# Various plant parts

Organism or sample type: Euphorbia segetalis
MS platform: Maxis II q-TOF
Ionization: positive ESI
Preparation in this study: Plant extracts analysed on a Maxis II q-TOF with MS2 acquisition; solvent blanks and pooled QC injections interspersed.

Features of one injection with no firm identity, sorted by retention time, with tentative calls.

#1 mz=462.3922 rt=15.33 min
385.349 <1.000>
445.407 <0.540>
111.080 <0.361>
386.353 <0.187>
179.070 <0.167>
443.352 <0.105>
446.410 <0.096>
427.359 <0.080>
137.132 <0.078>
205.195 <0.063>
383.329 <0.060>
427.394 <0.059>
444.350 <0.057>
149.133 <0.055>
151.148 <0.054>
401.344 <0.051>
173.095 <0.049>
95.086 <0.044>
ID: Fragments with one fitting formula: 151.148 C11H19+, 149.133 C11H17+, 137.132 C10H17+.

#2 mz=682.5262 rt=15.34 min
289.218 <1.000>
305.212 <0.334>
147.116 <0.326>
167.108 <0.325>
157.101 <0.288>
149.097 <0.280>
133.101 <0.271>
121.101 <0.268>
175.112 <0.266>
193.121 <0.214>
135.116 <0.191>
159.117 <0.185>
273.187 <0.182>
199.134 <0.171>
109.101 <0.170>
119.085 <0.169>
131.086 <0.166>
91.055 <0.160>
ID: Fragments with one fitting formula: 159.117 C12H15+, 157.101 C12H13+, 147.116 C11H15+, 135.116 C10H15+, 131.086 C10H11+, 119.085 C9H11+, 109.101 C8H13+, 91.055 C7H7+.

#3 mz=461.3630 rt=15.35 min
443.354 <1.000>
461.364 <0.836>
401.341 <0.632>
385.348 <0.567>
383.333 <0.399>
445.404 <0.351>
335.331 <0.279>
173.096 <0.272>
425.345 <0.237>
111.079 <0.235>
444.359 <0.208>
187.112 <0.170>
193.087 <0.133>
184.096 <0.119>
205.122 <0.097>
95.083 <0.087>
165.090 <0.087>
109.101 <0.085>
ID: Ion formula C29H49O4+; adduct and structure open.

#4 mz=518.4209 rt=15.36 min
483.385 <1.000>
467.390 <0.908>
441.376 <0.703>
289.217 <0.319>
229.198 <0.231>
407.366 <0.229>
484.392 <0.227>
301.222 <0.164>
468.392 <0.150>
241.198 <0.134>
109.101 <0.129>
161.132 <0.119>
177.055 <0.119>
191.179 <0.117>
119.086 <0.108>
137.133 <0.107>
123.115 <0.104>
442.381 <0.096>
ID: Best ion formula, uncertain: C32H56NO4+. This scan alone may not settle the call.

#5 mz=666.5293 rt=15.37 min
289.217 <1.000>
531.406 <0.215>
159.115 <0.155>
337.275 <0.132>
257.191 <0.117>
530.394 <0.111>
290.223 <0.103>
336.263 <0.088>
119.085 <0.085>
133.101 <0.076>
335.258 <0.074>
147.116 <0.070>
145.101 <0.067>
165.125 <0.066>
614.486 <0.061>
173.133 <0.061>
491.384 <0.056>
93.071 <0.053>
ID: Best ion formula, uncertain: C39H72NO7+. This scan alone may not settle the call.

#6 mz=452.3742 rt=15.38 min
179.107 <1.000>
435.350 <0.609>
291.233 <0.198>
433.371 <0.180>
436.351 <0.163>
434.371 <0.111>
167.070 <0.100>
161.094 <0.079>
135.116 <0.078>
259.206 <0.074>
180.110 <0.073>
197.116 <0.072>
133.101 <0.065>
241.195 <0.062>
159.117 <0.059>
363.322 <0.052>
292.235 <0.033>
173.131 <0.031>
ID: Ion C27H50NO4+, likely [M+NH4]+ of C27H46O4; structure open.

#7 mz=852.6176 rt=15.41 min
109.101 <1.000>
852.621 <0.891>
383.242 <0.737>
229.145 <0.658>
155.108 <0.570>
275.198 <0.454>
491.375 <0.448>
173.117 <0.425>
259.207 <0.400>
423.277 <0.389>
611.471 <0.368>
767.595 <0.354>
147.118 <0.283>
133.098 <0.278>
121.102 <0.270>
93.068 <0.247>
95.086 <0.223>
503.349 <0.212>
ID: Fragments with one fitting formula: 173.117 C9H17O3+, 109.101 C8H13+, 95.086 C7H11+.

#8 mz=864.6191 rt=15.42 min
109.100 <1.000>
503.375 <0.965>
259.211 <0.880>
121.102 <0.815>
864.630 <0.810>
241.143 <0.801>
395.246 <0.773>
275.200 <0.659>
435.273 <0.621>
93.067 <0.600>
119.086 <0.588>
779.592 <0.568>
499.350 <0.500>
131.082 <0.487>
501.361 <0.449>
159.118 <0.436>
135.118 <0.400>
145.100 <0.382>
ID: Fragments with one fitting formula: 145.100 C11H13+, 131.082 C5H11N2O2+, 109.100 C8H13+.

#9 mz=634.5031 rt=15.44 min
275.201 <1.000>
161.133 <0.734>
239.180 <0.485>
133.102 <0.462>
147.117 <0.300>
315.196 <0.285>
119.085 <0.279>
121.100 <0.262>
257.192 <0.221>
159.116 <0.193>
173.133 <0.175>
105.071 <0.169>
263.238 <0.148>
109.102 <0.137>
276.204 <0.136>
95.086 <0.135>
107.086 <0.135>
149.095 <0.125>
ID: Ion C38H68NO6+, likely [M+NH4]+ of C38H64O6; structure open. This scan alone may not settle the call.
Annotated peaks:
- 95.086: C7H11+
- 107.086: C8H11+
- 109.102: C8H13+
- 119.085: C9H11+
- 147.117: C11H15+
- 149.095: C10H13O+
- 159.116: C12H15+
- 161.133: C12H17+
- 173.133: C13H17+
- 315.196: C20H27O3+

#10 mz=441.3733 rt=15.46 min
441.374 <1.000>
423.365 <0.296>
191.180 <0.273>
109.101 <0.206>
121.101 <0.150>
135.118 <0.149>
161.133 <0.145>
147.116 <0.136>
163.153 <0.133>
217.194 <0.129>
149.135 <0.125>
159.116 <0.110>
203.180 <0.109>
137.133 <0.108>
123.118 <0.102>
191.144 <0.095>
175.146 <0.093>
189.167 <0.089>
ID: Ion formula C30H49O2+; adduct and structure open.

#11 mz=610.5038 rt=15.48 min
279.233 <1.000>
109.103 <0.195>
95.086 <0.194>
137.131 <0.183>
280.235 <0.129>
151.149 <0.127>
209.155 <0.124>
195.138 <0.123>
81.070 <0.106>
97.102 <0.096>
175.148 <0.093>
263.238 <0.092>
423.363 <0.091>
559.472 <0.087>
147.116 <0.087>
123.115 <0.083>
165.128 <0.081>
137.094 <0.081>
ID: Best ion formula, uncertain: C36H68NO6+.

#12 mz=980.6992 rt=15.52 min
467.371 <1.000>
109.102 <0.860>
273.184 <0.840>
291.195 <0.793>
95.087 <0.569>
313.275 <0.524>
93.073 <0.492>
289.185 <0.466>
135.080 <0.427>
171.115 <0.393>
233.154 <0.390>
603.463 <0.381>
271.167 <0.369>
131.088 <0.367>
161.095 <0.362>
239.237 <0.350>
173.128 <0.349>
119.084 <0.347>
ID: Fragments with one fitting formula: 173.128 C8H17N2O2+, 109.102 C8H13+.

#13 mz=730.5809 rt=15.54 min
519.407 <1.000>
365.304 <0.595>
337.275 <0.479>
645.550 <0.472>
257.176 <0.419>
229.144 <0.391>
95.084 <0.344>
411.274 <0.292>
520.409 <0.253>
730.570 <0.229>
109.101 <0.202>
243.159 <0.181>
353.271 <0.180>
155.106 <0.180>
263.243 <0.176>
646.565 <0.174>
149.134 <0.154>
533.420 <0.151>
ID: Fragments with one fitting formula: 109.101 C8H13+.

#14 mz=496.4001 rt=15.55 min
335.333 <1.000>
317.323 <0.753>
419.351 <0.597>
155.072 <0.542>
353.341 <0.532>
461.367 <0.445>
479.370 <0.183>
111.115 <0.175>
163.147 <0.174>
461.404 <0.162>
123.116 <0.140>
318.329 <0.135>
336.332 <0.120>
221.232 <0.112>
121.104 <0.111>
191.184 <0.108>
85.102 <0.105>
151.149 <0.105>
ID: Best ion formula, uncertain: C29H54NO5+. This scan alone may not settle the call.

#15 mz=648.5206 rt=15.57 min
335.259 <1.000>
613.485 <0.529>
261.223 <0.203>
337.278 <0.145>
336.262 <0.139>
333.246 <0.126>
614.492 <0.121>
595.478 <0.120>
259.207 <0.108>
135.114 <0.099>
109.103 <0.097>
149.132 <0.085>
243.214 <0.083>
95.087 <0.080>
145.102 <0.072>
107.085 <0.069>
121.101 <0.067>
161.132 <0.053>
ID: Best ion formula, uncertain: C39H70NO6+. This scan alone may not settle the call.
Annotated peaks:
- 107.085: C8H11+
- 145.102: C11H13+
- 149.132: C11H17+
- 161.132: C12H17+
- 333.246: C24H31N+•
- 335.259: C24H33N+•
- 595.478: C35H65NO6+•
- 614.492: C39H66O5+•

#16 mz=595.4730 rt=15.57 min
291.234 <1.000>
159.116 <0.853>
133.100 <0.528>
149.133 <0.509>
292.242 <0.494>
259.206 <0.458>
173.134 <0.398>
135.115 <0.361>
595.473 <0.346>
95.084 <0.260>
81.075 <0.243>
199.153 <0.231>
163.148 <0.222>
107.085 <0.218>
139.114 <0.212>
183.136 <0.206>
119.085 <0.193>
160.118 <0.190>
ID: Best ion formula, uncertain: C39H63O4+.

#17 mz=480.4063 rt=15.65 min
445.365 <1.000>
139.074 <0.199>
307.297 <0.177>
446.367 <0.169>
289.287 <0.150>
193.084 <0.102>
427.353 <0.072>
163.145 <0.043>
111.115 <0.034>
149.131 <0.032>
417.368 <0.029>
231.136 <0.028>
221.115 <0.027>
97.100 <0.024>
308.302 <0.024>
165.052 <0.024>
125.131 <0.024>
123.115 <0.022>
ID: Ion C29H54NO4+, likely [M+NH4]+ of C29H50O4; structure open. This scan alone may not settle the call.
Annotated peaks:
- 445.365: C29H49O3+ (loss of H2O + NH3)

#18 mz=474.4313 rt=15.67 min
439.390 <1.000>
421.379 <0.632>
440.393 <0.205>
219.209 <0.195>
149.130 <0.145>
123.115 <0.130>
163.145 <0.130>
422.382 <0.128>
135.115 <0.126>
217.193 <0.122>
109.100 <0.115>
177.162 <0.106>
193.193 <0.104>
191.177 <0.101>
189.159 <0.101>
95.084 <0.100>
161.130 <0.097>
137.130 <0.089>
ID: Ion formula C31H56NO2+; adduct and structure open. This ion alone may not settle the call.

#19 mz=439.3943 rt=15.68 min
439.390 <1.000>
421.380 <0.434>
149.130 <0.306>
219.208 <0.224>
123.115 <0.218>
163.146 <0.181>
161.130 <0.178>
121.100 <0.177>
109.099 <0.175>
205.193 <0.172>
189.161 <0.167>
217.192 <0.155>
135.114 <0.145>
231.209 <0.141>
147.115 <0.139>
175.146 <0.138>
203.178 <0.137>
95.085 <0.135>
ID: Ion formula C31H51O+; adduct and structure open. This scan alone may not settle the call. Some main peaks are unassigned, so the spectrum may be mixed.

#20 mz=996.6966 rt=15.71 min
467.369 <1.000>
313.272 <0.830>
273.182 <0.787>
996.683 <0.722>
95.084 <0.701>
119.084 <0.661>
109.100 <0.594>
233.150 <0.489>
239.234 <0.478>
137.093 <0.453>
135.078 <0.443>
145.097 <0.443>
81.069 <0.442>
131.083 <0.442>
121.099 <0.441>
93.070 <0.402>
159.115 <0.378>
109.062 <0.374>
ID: Fragments with one fitting formula: 93.070 C7H9+, 81.069 C6H9+.

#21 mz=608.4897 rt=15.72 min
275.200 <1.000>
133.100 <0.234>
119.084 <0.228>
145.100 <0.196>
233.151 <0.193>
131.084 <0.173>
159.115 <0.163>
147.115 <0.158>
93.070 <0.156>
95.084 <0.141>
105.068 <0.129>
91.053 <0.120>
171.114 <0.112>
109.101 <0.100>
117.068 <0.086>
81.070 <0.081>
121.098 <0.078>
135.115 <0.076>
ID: Best ion formula, uncertain: C36H66NO6+.
Annotated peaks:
- 81.070: C6H9+
- 93.070: C7H9+
- 95.084: C7H11+
- 109.101: C8H13+
- 275.200: C18H27O2+

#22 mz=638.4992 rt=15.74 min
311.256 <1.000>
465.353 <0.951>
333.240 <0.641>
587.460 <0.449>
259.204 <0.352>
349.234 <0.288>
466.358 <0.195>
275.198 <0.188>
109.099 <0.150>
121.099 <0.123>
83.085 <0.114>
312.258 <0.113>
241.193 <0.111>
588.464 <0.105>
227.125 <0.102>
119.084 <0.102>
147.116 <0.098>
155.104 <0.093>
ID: Fragments with one fitting formula: 147.116 C11H15+, 83.085 C6H11+.

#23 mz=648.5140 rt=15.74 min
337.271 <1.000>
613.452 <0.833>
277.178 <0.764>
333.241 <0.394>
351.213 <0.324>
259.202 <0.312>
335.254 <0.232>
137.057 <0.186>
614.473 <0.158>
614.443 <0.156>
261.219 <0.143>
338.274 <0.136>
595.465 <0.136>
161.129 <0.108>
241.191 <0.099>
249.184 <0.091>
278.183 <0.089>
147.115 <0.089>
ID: No annotation.

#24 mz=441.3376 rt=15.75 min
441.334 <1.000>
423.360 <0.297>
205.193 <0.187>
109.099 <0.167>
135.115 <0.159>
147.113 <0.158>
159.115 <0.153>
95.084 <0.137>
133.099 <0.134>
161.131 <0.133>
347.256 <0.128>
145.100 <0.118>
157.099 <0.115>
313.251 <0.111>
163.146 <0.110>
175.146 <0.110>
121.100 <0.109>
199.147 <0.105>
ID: Ion formula C29H45O3+; adduct and structure open.

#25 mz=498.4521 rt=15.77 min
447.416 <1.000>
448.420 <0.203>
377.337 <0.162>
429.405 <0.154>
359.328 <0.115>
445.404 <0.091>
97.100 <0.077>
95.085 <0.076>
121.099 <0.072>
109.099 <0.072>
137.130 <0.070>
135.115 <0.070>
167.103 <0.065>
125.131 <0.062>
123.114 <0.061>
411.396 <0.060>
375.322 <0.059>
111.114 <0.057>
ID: Best ion formula, uncertain: C30H60NO4+.
